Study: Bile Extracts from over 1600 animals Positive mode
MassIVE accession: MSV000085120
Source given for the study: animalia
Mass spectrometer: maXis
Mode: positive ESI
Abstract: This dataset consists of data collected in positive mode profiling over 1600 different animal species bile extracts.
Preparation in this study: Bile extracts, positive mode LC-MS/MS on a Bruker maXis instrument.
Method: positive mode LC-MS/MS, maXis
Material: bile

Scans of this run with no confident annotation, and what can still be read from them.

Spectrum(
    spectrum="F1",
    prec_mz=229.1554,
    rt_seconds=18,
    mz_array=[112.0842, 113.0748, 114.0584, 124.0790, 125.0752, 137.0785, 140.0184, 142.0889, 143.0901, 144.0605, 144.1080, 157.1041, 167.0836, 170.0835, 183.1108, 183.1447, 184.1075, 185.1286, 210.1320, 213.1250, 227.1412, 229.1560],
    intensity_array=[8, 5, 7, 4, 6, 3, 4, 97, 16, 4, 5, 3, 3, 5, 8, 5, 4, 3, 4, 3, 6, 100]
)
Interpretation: The ion is C11H21N2O3+. This scan alone may not settle the call. Much of the strong signal is not assigned to this ion.

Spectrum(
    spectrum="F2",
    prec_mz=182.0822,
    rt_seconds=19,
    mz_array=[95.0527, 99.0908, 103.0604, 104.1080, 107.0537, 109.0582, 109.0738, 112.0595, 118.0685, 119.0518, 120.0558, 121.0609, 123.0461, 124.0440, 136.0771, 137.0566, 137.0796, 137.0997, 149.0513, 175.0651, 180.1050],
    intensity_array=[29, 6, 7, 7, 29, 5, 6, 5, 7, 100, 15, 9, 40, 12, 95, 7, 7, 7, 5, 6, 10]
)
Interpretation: Ion formula probably C9H12NO3+. This scan alone may not settle the call. Much of the strong signal is not assigned to this ion.

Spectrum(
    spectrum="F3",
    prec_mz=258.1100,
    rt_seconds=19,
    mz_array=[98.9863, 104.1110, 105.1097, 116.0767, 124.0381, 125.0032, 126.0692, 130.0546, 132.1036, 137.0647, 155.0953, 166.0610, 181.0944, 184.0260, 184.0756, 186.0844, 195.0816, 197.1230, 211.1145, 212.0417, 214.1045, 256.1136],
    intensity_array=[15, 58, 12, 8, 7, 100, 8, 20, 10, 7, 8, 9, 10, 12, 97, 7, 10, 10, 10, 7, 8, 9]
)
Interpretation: The ion is C8H21NO6P+. Much of the strong signal is not assigned to this ion.

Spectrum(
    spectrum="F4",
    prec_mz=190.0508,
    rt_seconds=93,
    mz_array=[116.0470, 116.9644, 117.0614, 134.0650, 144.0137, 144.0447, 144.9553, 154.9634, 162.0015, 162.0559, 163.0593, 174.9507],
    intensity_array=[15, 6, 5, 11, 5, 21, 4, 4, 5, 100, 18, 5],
    label=["", "", "", "", "", "C9H6NO+", "", "", "", "C9H8NO2+", "", ""]
)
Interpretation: C10H8NO3+; most likely C10H7NO3 as [M+H]+. No structure assigned. This scan alone may not settle the call.
Chance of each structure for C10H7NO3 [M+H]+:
- 0.25 Kynurenic acid, O=C(O)c1cc(=O)c2ccccc2[nH]1
- 0.07 8-hydroxy-2-quinolinecarboxylic acid, O=C(O)c1ccc2cccc(O)c2n1
- 0.68 none of these

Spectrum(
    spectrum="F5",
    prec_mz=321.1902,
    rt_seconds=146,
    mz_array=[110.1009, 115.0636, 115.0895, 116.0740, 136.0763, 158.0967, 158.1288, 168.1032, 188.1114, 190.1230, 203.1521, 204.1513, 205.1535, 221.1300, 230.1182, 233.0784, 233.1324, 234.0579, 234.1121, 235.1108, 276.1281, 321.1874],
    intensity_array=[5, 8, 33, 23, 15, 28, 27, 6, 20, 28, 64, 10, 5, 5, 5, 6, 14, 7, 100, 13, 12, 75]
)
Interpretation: By mass alone: 158.0967 C11H12N+, 136.0763 C8H10NO+. Formula: undetermined. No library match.

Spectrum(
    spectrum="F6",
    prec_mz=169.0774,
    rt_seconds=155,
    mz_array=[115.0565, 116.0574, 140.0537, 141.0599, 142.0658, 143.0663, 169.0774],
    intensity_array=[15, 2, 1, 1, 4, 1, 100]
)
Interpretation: Mass differences fit HCN to 142.0658. By mass alone: 142.0658 C10H8N+. Ranked ion formulas (unconfirmed): C8H13N2S+, score 0.08. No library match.

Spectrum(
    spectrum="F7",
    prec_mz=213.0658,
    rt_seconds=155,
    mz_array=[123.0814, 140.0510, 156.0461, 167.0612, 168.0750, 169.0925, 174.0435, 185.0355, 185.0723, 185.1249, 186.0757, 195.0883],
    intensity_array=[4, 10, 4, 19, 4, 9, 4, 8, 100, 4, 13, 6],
    label=["", "", "", "C11H7N2+", "", "", "", "", "C11H9N2O+", "", "", ""]
)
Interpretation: C12H9N2O2+; most likely C12H8N2O2 as [M+H]+. No structure assigned. This scan alone may not settle the call.
Chance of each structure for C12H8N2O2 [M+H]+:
- 0.11 9H-beta-carboline-3-carboxylic acid, O=C(O)c1cc2c3ccccc3nc-2c[nH]1
- 0.04 9H-pyrido[3,4-b]indole-3-carboxylic acid, O=C(O)c1cc2c(cn1)[nH]c1ccccc12
- 0.85 none of these

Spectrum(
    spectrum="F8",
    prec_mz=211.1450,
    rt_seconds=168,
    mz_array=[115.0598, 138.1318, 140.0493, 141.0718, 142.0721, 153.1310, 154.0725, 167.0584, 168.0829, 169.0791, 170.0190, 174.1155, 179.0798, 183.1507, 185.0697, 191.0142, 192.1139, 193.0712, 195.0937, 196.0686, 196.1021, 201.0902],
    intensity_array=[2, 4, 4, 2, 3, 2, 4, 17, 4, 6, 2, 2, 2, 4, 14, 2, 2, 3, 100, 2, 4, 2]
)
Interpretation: The ion is C11H19N2O2+. This scan alone may not settle the call. Much of the strong signal is not assigned to this ion.

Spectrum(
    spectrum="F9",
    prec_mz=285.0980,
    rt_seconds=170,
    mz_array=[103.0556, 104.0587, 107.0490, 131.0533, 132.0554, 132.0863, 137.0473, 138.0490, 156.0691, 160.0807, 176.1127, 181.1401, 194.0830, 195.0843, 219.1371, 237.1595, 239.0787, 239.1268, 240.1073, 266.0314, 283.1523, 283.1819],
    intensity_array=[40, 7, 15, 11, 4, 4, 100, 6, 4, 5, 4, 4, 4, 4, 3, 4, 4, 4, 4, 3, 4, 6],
    label=["", "", "C7H7O+", "", "", "", "", "", "", "", "", "", "", "", "", "", "", "", "", "", "", ""]
)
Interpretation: Ion formula probably C14H13N4O3+.

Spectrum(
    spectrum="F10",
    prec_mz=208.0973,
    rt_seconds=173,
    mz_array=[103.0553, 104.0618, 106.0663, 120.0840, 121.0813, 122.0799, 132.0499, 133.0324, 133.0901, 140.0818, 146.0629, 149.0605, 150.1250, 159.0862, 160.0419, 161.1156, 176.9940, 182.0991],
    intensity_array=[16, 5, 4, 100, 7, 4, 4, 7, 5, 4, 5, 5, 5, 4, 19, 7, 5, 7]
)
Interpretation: The ion is C11H14NO3+. This scan alone may not settle the call. Much of the strong signal is not assigned to this ion.

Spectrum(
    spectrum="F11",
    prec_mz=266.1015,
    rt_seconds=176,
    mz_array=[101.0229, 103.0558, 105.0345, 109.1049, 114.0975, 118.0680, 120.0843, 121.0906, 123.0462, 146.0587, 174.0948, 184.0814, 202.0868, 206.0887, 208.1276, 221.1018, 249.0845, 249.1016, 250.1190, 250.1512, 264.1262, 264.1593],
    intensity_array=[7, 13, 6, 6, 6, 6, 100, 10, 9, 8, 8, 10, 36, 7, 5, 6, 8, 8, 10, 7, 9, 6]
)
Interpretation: C13H16NO5+; most likely C13H15NO5 as [M+H]+. No structure assigned. Much of the strong signal is not assigned to this ion.

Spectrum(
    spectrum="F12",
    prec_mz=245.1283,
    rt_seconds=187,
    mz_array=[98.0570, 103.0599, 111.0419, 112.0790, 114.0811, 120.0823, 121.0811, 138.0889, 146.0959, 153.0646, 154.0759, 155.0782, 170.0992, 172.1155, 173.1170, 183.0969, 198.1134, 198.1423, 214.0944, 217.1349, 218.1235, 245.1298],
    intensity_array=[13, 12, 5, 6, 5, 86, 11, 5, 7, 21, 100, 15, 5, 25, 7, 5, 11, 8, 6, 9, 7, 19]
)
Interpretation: The ion is C14H17N2O2+. This scan alone may not settle the call. Much of the strong signal is not assigned to this ion.

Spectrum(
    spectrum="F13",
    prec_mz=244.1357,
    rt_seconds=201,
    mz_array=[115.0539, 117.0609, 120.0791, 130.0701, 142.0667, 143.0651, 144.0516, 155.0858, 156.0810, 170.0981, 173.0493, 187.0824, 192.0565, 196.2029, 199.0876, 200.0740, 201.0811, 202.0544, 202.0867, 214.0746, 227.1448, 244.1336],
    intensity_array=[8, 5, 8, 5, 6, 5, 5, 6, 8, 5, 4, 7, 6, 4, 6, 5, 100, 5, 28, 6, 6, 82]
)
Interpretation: Ranked ion formulas (unconfirmed): C12H22NO2S+, score 0.11. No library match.

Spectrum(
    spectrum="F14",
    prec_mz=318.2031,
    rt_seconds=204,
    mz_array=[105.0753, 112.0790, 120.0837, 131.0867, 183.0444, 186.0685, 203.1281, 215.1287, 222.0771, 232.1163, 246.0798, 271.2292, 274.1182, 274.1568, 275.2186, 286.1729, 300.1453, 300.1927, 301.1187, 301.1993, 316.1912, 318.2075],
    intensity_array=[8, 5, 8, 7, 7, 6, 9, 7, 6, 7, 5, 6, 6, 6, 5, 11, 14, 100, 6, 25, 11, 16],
    label=["", "", "", "C10H11+", "", "", "C10H19O4+", "C11H19O4+", "", "C10H18NO5+", "", "", "", "", "", "", "", "C14H26N3O4+", "", "", "", ""]
)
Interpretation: Ion formula probably C14H28N3O5+. This scan alone may not settle the call.

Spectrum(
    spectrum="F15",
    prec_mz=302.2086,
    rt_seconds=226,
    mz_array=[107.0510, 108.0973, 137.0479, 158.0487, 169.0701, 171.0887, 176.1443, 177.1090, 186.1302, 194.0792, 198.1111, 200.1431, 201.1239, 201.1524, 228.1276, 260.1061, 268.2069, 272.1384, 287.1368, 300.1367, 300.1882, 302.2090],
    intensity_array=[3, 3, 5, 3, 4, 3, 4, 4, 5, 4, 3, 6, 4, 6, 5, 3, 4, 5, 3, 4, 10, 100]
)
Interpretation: Ion formula probably C14H28N3O4+. This scan alone may not settle the call.

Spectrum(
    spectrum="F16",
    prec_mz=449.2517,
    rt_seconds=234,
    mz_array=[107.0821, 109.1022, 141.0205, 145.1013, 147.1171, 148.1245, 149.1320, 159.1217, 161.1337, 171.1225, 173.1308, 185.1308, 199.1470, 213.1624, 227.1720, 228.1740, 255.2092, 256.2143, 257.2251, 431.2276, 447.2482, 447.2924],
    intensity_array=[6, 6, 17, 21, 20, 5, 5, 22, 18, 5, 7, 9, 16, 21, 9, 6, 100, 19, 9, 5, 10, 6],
    label=["", "C8H13+", "", "C11H13+", "C11H15+", "", "C11H17+", "", "", "", "C13H17+", "C14H17+", "C15H19+", "C16H21+", "", "", "C19H27+", "", "C19H29+", "", "", ""]
)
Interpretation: The ion is C25H37O7+. This scan alone may not settle the call.

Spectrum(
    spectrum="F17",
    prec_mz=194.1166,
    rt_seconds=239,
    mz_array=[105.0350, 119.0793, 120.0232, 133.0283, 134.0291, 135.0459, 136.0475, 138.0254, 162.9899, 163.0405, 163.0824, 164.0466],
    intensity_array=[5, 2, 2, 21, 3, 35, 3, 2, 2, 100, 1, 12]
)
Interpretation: Ion formula probably C11H16NO2+. May be an in-source fragment. Much of the strong signal is not assigned to this ion.

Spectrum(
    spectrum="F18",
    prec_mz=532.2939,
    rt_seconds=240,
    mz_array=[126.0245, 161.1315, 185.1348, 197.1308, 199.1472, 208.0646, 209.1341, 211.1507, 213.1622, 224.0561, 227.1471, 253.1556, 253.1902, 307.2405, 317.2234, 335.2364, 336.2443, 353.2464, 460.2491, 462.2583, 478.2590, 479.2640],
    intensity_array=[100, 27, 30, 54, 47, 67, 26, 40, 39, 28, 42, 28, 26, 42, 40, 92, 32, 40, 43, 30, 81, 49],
    label=["", "C12H17+", "C11H21S+", "C15H17+", "C15H19+", "C7H14NO4S+", "C13H21S+", "C13H23S+", "C16H21+", "C10H10NO5+", "C13H23OS+", "", "", "C23H31+", "C24H29+", "C24H31O+", "", "C24H33O2+", "C26H38NO4S+", "", "C26H40NO5S+", "C23H43O8S+"]
)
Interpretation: C26H46NO8S+; most likely C26H45NO8S as [M+H]+. No structure assigned.
Chance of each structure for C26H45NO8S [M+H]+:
- 0.05 CC(CCC(=O)NCCS(=O)(=O)O)C1CCC2C3C(O)CC4C(O)C(O)CCC4(C)C3CC(O)C12C
- 0.04 CC(CCC(=O)NCCS(=O)(=O)O)C1CCC2C3C(O)C(O)C4CC(O)CCC4(C)C3CC(O)C12C (in silico)
- 0.04 CC(CCC(=O)NCCS(=O)(=O)O)C1CCC2(O)C3C(O)CC4CC(O)CC(O)C4(C)C3CCC12C
- 0.87 none of these

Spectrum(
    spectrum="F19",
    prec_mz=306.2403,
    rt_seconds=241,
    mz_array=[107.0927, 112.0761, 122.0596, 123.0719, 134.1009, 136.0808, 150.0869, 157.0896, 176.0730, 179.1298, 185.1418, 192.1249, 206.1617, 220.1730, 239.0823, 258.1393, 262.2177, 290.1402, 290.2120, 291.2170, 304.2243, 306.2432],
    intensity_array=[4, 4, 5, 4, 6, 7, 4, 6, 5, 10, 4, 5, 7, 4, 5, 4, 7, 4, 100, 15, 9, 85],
    label=["", "", "C7H8NO+", "", "", "", "", "", "", "", "", "", "", "", "", "", "C17H28NO+", "", "C18H28NO2+", "", "", "C19H32NO2+ (precursor)"]
)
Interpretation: Ion formula probably C19H32NO2+. This scan alone may not settle the call.

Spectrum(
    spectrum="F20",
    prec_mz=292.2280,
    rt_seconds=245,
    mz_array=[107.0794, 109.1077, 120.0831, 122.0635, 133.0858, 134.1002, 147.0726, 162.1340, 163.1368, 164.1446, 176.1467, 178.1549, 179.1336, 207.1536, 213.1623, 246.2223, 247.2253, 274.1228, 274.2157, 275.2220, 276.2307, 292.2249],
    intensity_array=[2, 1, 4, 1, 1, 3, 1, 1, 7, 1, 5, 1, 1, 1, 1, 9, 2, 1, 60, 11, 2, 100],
    label=["", "", "", "", "", "", "", "", "", "", "", "", "", "", "", "C17H28N+", "", "", "C18H28NO+", "", "", "C18H30NO2+ (precursor)"]
)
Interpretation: C18H30NO2+; most likely C18H29NO2 as [M+H]+. No structure assigned. This scan alone may not settle the call.

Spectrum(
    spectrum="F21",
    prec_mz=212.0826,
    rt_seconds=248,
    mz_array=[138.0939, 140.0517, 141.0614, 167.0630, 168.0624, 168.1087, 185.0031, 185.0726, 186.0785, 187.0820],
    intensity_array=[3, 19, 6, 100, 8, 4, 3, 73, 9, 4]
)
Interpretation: Mass differences fit HCN to 185.0726. Ranked ion formulas (unconfirmed): C11H15ClNO+, score 0.18; C9H14N3OS+, score 0.12. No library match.

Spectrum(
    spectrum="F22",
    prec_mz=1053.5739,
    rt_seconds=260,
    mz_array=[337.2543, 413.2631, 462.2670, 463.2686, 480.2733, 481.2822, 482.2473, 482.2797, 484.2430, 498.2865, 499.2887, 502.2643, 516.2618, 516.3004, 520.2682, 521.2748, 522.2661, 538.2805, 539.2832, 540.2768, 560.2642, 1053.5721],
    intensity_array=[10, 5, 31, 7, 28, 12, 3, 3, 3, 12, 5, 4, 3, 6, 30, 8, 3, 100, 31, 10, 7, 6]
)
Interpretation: The ion is C52H90N2NaO14S2+. Much of the strong signal is not assigned to this ion.
